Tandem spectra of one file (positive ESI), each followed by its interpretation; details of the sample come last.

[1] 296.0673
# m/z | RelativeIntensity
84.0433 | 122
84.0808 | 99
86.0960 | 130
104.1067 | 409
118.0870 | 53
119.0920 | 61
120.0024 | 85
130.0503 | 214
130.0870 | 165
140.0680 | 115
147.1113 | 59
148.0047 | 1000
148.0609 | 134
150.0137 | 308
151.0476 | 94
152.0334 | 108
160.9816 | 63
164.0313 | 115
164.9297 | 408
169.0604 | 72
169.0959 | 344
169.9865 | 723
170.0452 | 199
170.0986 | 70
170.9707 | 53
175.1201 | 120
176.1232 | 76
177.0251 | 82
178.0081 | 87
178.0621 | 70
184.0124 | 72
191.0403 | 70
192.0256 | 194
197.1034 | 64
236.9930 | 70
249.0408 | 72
Best ion formula, uncertain: C8H20KNO6P+. This scan alone may not settle the call. Retention 35 s.

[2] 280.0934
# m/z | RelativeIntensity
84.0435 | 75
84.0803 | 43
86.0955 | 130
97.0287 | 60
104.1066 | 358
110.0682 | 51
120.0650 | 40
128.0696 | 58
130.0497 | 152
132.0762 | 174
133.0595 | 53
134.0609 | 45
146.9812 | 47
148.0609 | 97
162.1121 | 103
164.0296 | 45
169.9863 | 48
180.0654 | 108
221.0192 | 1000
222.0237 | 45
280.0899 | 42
Likely Glycero-3-phosphocholine, C[N+](C)(C)CCOP(=O)([O-])OCC(O)CO (C8H20NO6P, [M+Na]+). Retention 37 s.

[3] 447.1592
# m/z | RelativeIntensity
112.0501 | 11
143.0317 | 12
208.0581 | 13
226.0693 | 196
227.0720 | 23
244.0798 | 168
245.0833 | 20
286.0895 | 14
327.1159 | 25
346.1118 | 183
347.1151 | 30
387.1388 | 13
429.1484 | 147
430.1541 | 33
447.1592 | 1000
The ion is C16H28N2NaO11+. Class: Organooxygen compounds. Retention 37 s.
Assigned peaks: 447.1592 C16H28N2NaO11+ precursor | 429.1484 C16H26N2NaO10+ (H2O lost) | 387.1388 C16H23N2O9+ (H5NaO2 lost) | 346.1118 C14H20NO9+ | 327.1159 C12H20N2NaO7+ | 286.0895 C10H17NNaO7+ | 244.0798 C10H14NO6+ | 208.0581 C8H11NNaO4+ | 143.0317 C4H8NaO4+

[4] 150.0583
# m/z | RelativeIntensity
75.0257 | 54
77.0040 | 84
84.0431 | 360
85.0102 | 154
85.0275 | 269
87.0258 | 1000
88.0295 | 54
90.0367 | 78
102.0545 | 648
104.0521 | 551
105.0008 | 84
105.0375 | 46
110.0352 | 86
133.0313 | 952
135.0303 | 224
Tentatively Methionine, CSCCC(N)C(=O)O (C5H11NO2S, [M+H]+). Class: Carboxylic acids and derivatives. Retention 49 s.
Assigned peaks: 133.0313 C5H9O2S+ (NH3 lost) | 105.0375 C4H9OS+ (CH3NO lost) | 105.0008 C3H5O2S+ (C2H7N lost) | 104.0521 C4H10NS+ (CH2O2 lost) | 102.0545 C4H8NO2+ (CH4S lost) | 90.0367 C3H8NS+ (C2H4O2 lost) | 87.0258 C4H7S+ (CH5NO2 lost) | 85.0275 C4H5O2+ (CH7NS lost) | 85.0102 C4H5S+ (CH7NO2 lost) | 75.0257 C3H7S+ (C2H5NO2 lost)
Ranked candidates for C5H11NO2S [M+H]+: Methionine, CSCCC(N)C(=O)O (0.62) | none of these (0.38)

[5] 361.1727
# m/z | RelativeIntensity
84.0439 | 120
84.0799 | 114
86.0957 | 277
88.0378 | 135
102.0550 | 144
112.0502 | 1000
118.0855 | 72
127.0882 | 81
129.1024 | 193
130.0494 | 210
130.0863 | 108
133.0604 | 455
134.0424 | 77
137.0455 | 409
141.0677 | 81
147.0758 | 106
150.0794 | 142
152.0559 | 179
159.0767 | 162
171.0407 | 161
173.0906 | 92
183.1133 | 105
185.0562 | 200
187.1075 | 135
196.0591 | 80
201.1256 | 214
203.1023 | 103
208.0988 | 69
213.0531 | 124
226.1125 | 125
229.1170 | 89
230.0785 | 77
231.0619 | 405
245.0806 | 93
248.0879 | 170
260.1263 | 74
Low-mass fragments fit 147.0758 C5H11N2O3+, 137.0455 C5H5N4O+, 130.0863 C6H12NO2+, 130.0494 C5H8NO3+, 129.1024 C6H13N2O+, 118.0855 C5H12NO2+, 112.0502 C4H6N3O+, 102.0550 C4H8NO2+, 86.0957 C5H12N+, 84.0799 C5H10N+, 84.0439 C4H6NO+. Often a marker: 86.0957 (leucine or isoleucine immonium); isomers are possible. Retention 51 s.

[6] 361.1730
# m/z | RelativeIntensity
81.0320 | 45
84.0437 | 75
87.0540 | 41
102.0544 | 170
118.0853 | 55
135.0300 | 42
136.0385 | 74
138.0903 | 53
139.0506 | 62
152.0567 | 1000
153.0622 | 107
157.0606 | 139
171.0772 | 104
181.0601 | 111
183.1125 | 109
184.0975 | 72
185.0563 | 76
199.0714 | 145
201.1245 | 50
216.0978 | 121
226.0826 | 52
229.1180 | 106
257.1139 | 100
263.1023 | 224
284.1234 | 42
Ion C14H25N4O7+, likely [M+H]+ of C14H24N4O7; structure open. This scan alone may not settle the call. Retention 72 s.
Assigned peaks: 284.1234 C12H18N3O5+ (C2H7NO2 lost) | 263.1023 C13H15N2O4+ (CH10N2O3 lost) | 229.1180 C10H17N2O4+ | 226.0826 C9H12N3O4+ | 216.0978 C8H14N3O4+ | 199.0714 C8H11N2O4+ | 183.1125 C9H15N2O2+ | 181.0601 C8H9N2O3+ | 157.0606 C6H9N2O3+ | 152.0567 C7H8N2O2+• | 139.0506 C6H7N2O2+ | 138.0903 C8H12NO+ | 136.0385 C7H6NO2+ | 135.0300 C5H3N4O+ | 118.0853 C5H12NO2+ | 102.0544 C4H8NO2+ | 84.0437 C4H6NO+

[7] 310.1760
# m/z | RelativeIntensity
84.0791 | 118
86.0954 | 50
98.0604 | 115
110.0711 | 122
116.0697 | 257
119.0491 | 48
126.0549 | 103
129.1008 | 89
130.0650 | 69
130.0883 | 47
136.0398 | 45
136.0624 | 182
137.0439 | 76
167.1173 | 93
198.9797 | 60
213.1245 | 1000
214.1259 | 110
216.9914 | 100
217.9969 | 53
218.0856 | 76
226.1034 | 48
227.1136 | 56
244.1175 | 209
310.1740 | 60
Tentatively Pro-Pro-Pro, O=C(O)C1CCCN1C(=O)C1CCCN1C(=O)C1CCCN1 or a related isomer (C15H23N3O4, [M+H]+). Retention 74 s.
Assigned peaks: 310.1740 C15H24N3O4+ precursor | 213.1245 C13H15N3+• | 167.1173 C9H15N2O+ | 136.0624 C7H8N2O+• | 136.0398 C7H6NO2+ | 130.0650 C9H8N+ | 126.0549 C6H8NO2+ | 119.0491 C8H7O+ | 116.0697 C5H10NO2+ | 110.0711 C5H8N3+ | 98.0604 C5H8NO+ | 86.0954 C5H12N+
Ranked candidates for C15H23N3O4 [M+H]+: Pro-Pro-Pro, O=C(O)C1CCCN1C(=O)C1CCCN1C(=O)C1CCCN1 (0.65) | none of these (0.35)

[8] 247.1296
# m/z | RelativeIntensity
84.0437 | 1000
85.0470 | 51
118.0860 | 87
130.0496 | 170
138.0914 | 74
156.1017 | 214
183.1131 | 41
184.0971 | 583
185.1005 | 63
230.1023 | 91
Tentatively gamma-glutamylvaline, CC(C)C(NC(=O)CCC(N)C(=O)O)C(=O)O (C10H18N2O5, [M+H]+). Retention 83 s.
Assigned peaks: 230.1023 C10H16NO5+ (NH3 lost) | 184.0971 C9H14NO3+ (CH5NO2 lost) | 183.1131 C9H15N2O2+ (CH2O2 + H2O lost) | 156.1017 C8H14NO2+ (C2H5NO3 lost) | 138.0914 C8H12NO+ | 130.0496 C5H8NO3+ | 118.0860 C5H12NO2+ | 84.0437 C4H6NO+
Ranked candidates for C10H18N2O5 [M+H]+: gamma-glutamylvaline, CC(C)C(NC(=O)CCC(N)C(=O)O)C(=O)O (0.55) | 2-amino-5-[[(1S)-1-carboxybutyl]amino]-5-oxopentanoic acid, CCCC(NC(=O)CCC(N)C(=O)O)C(=O)O (0.04) | H-glu-val-oh, CC(C)C(NC(=O)C(N)CCC(=O)O)C(=O)O (0.03) | none of these (0.38)

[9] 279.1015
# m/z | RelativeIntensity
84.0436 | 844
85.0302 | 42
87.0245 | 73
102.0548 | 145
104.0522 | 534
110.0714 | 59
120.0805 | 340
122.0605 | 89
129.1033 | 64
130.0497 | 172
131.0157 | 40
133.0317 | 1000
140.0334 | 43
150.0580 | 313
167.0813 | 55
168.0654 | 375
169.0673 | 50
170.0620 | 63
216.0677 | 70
Likely gamma-Glutamylmethionine, CSCCC(NC(=O)CCC(N)C(=O)O)C(=O)O (C10H18N2O5S, [M+H]+). Retention 87 s.
Assigned peaks: 216.0677 C9H14NO3S+ (CH5NO2 lost) | 168.0654 C8H10NO3+ | 167.0813 C8H11N2O2+ | 150.0580 C5H12NO2S+ from *NC(CCSC)C(=O)O | 140.0334 C6H6NO3+ | 133.0317 C5H9O2S+ from *C(CCSC)C(=O)O | 131.0157 C5H7O2S+ | 130.0497 C5H8NO3+ from *C(=O)CCC(N)C(=O)O | 122.0605 C7H8NO+ | 120.0805 C8H10N+ | 104.0522 C4H10NS+ | 102.0548 C4H8NO2+ from *CCC(N)C(=O)O | 84.0436 C4H6NO+
Ranked candidates for C10H18N2O5S [M+H]+: gamma-Glutamylmethionine, CSCCC(NC(=O)CCC(N)C(=O)O)C(=O)O (0.78) | none of these (0.22)

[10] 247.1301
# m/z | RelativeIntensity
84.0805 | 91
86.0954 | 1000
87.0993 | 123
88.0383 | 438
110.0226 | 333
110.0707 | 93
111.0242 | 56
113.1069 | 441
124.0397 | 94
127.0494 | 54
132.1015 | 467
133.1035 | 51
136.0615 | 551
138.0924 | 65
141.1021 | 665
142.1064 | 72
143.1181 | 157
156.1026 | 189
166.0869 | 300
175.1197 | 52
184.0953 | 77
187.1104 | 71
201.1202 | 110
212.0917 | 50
Tentatively aspartylleucine, CC(C)CC(NC(=O)C(N)CC(=O)O)C(=O)O or a related isomer (C10H18N2O5, [M+H]+). This scan alone may not settle the call. Retention 119 s.
Assigned peaks: 212.0917 C10H14NO4+ (H2O + NH3 lost) | 143.1181 C7H15N2O+ | 141.1021 C7H13N2O+ | 132.1015 C6H14NO2+ | 127.0494 C5H7N2O2+ | 124.0397 C6H6NO2+ | 113.1069 C6H13N2+ | 110.0226 C5H4NO2+ | 88.0383 C3H6NO2+ | 86.0954 C5H12N+ | 84.0805 C5H10N+
Ranked candidates for C10H18N2O5 [M+H]+: aspartylleucine, CC(C)CC(NC(=O)C(N)CC(=O)O)C(=O)O (0.57) | Asp-Ile, CCC(C)C(NC(=O)C(N)CC(=O)O)C(=O)O (0.07) | none of these (0.36)

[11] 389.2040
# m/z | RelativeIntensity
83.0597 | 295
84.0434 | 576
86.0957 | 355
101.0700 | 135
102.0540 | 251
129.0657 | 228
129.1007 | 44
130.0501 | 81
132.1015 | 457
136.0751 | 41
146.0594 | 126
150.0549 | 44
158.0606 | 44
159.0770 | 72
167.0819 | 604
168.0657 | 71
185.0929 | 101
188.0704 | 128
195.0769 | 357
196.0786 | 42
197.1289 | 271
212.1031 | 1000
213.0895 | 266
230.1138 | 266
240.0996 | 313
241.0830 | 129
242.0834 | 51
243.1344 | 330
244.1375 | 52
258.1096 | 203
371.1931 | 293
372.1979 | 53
Tentatively Glu-Gln-Leu, CC(C)CC(NC(=O)C(CCC(N)=O)NC(=O)C(N)CCC(=O)O)C(=O)O or a related isomer (C16H28N4O7, [M+H]+). Retention 183 s.
Assigned peaks: 371.1931 C16H27N4O6+ (H2O lost) | 243.1344 C11H19N2O4+ | 241.0830 C13H11N3O2+• | 230.1138 C9H16N3O4+ | 212.1031 C9H14N3O3+ | 197.1289 C10H17N2O2+ | 195.0769 C9H11N2O3+ | 188.0704 C11H10NO2+ | 168.0657 C8H10NO3+ | 167.0819 C8H11N2O2+ | 159.0770 C6H11N2O3+ | 158.0606 C10H8NO+ | 150.0549 C8H8NO2+ | 146.0594 C9H8NO+ | 136.0751 C8H10NO+ | 132.1015 C6H14NO2+ | 130.0501 C5H8NO3+ | 129.0657 C5H9N2O2+ | 102.0540 C4H8NO2+ | 101.0700 C4H9N2O+ | 86.0957 C5H12N+ | 84.0434 C4H6NO+ | 83.0597 C4H7N2+
Ranked candidates for C16H28N4O7 [M+H]+: Glu-Gln-Leu, CC(C)CC(NC(=O)C(CCC(N)=O)NC(=O)C(N)CCC(=O)O)C(=O)O (0.19) | Gln-Glu-Ile, CCC(C)C(NC(=O)C(CCC(=O)O)NC(=O)C(N)CCC(N)=O)C(=O)O (0.06) | Gln-Glu-Leu, CC(C)CC(NC(=O)C(CCC(=O)O)NC(=O)C(N)CCC(N)=O)C(=O)O (0.05) | Glu-Gln-Ile, CCC(C)C(NC(=O)C(CCC(N)=O)NC(=O)C(N)CCC(=O)O)C(=O)O (0.04) | none of these (0.66)

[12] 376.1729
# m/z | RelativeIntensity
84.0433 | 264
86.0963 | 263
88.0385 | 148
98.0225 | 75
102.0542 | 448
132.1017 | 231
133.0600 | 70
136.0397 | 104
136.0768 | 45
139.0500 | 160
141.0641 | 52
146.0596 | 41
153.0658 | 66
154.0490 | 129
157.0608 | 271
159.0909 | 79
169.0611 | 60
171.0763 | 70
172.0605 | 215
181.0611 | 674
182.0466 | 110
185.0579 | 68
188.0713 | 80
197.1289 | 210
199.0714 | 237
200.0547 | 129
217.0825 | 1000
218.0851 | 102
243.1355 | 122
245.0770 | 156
Ion C15H26N3O8+, likely [M+H]+ of C15H25N3O8; structure open. Class: Polypeptides. Retention 185 s.
Assigned peaks: 245.0770 C9H13N2O6+ | 243.1355 C14H17N3O+• | 200.0547 C8H10NO5+ | 199.0714 C8H11N2O4+ | 197.1289 C10H17N2O2+ | 182.0466 C11H6N2O+• | 181.0611 C8H9N2O3+ | 172.0605 C7H10NO4+ | 171.0763 C7H11N2O3+ | 169.0611 C7H9N2O3+ | 159.0909 C10H11N2+ | 157.0608 C6H9N2O3+ | 154.0490 C7H8NO3+ | 153.0658 C7H9N2O2+ | 146.0596 C9H8NO+ | 139.0500 C6H7N2O2+ | 136.0397 C7H6NO2+ | 133.0600 C4H9N2O3+ | 132.1017 C6H14NO2+ | 102.0542 C4H8NO2+ | 98.0225 C4H4NO2+ | 88.0385 C3H6NO2+ | 86.0963 C5H12N+ | 84.0433 C4H6NO+
Ranked candidates for C15H25N3O8 [M+H]+: Asp-Glu-Leu, CC(C)CC(NC(=O)C(CCC(=O)O)NC(=O)C(N)CC(=O)O)C(=O)O (0.10) | Asp-Glu-Ile, CCC(C)C(NC(=O)C(CCC(=O)O)NC(=O)C(N)CC(=O)O)C(=O)O (0.07) | Glu-Asp-Ile, CCC(C)C(NC(=O)C(CC(=O)O)NC(=O)C(N)CCC(=O)O)C(=O)O (0.04) | none of these (0.79)

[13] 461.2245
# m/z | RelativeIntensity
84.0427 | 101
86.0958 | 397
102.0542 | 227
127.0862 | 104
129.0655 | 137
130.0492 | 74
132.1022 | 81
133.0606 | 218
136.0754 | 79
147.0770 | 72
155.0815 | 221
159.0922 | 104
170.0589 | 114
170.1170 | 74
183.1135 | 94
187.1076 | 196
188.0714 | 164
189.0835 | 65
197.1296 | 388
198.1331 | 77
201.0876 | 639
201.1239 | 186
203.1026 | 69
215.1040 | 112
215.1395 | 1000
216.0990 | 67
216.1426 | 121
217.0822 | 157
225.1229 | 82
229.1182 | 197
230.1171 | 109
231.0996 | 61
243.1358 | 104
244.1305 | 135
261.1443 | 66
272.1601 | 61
Low-mass fragments fit 155.0815 C7H11N2O2+, 136.0754 C8H10NO+, 132.1022 C6H14NO2+, 130.0492 C5H8NO3+, 129.0655 C5H9N2O2+, 127.0862 C6H11N2O+, 102.0542 C4H8NO2+, 86.0958 C5H12N+. Often a marker: 86.0958 (leucine or isoleucine immonium); isomers are possible. Retention 188 s.

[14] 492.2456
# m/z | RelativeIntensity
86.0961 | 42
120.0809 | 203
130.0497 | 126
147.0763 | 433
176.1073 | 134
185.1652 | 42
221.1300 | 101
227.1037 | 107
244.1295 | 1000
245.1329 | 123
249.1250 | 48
Ion C23H34N5O7+, likely [M+H]+ of C23H33N5O7; structure open. Retention 192 s.
Assigned peaks: 244.1295 C10H18N3O4+ | 227.1037 C13H13N3O+• | 185.1652 C10H21N2O+ | 176.1073 C11H14NO+ | 147.0763 C5H11N2O3+ | 130.0497 C5H8NO3+ | 120.0809 C8H10N+ | 86.0961 C5H12N+
Ranked candidates for C23H33N5O7 [M+H]+: CC(O)C(N)C(=O)NC(Cc1ccccc1)C(=O)N1CCCC1C(=O)NC(CCC(N)=O)C(=O)O (in silico) (0.15) | none of these (0.85)

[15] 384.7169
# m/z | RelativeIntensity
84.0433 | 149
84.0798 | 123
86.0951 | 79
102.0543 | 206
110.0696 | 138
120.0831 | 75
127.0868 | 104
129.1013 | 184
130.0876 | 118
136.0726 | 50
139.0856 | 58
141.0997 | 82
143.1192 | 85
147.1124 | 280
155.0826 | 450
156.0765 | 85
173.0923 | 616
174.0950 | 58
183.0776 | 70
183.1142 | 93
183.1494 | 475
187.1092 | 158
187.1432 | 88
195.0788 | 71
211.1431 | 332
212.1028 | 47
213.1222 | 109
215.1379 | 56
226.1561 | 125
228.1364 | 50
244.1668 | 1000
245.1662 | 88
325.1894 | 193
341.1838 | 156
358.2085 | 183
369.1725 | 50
Low-mass fragments fit 156.0765 C6H10N3O2+, 147.1124 C6H15N2O2+, 127.0868 C6H11N2O+, 102.0543 C4H8NO2+, 84.0798 C5H10N+. Retention 196 s.

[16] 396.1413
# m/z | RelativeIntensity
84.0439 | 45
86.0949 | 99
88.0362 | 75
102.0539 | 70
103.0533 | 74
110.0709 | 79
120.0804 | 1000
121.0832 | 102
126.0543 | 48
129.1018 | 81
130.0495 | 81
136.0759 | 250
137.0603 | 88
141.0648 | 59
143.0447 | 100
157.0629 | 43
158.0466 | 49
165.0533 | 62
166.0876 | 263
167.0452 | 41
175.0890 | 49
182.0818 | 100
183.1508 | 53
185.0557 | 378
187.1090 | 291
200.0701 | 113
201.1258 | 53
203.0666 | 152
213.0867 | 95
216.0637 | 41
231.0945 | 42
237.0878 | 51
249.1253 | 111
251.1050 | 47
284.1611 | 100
[M+H]+ of C17H21N3O8; probably Asp-Asp-Phe, NC(CC(=O)O)C(=O)NC(CC(=O)O)C(=O)NC(Cc1ccccc1)C(=O)O or a near isomer. Retention 199 s.
Assigned peaks: 249.1253 C16H15N3+• | 213.0867 C9H13N2O4+ | 203.0666 C7H11N2O5+ | 200.0701 C12H10NO2+ | 187.1090 C11H13N3+• | 185.0557 C7H9N2O4+ | 167.0452 C7H7N2O3+ | 165.0533 C9H9O3+ | 143.0447 C5H7N2O3+ | 141.0648 C6H9N2O2+ | 137.0603 C8H9O2+ | 136.0759 C8H10NO+ | 130.0495 C5H8NO3+ | 129.1018 C6H13N2O+ | 126.0543 C6H8NO2+ | 120.0804 C8H10N+ | 110.0709 C5H8N3+ | 103.0533 C8H7+ | 102.0539 C4H8NO2+ | 84.0439 C4H6NO+
Ranked candidates for C17H21N3O8 [M+H]+: Asp-Asp-Phe, NC(CC(=O)O)C(=O)NC(CC(=O)O)C(=O)NC(Cc1ccccc1)C(=O)O (0.71) | none of these (0.29)

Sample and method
Source: Kyphosus vaigiensis
Instrument: maXis
Preparation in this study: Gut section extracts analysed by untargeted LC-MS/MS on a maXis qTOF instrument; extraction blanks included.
Treatment: Gracilaria diet
Material: gut (foregut or midgut)
Setting: farmed
Title: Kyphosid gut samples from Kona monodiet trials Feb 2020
Keywords: fish, seaweed, digestion, metabolomics
